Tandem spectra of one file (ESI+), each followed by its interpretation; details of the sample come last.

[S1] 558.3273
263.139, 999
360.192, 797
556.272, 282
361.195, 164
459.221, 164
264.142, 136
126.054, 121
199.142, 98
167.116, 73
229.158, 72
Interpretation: [M+H]+ of C29H43N5O6; a weak lead is CC(C)C(N)C(=O)NC(C(=O)N1CCCC1C(=O)N1CCCC1C(=O)NC(Cc1ccccc1)C(=O)O)C(C)C or something close to it. Likely class: Polypeptides. Observed at 3.6 min.
Candidates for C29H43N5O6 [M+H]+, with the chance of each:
63% CC(C)C(N)C(=O)NC(C(=O)N1CCCC1C(=O)N1CCCC1C(=O)NC(Cc1ccccc1)C(=O)O)C(C)C
37% something else
Peak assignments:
459.221 C23H31N4O6+ (C6H13N lost)
263.139 C14H19N2O3+
229.158 C16H21O+

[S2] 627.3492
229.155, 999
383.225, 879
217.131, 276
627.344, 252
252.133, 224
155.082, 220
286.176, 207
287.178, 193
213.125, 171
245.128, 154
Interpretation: Ion C32H47N6O7+, likely [M+H]+ of C32H46N6O7; structure open. Observed at 3.7 min.
Candidates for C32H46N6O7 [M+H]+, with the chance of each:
48% Isoleucine, L-prolyl-phenylalanyl-prolylglycyl-prolyl-, CCC(C)C(NC(=O)C1CCCN1C(=O)CNC(=O)C1CCCN1C(=O)C(Cc1ccccc1)NC(=O)C1CCCN1)C(=O)O
5% CCC(C)C(NC(=O)C1CCCN1C(=O)C(Cc1cnc[nH]1)NC(=O)C(NC(=O)CCc1ccc(OC)cc1)C(C)C)C(=O)O
47% something else
Peak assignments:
627.344 C32H47N6O7+ precursor
245.128 C14H17N2O2+
229.155 C11H21N2O3+
213.125 C10H17N2O3+
155.082 C7H11N2O2+

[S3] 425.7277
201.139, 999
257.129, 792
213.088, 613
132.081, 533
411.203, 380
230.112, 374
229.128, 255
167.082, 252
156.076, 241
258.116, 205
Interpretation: No confident match or formula. Observed at 3.7 min.

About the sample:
Source given for the study: environmental samples
MS platform: maXis
Study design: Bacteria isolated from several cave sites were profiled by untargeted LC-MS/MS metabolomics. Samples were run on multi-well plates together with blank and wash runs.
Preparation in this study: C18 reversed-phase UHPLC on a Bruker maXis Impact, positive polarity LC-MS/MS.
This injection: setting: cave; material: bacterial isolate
Dataset: Cave Bacteria Metabolic Profiling
Tags: Cave Bacteria
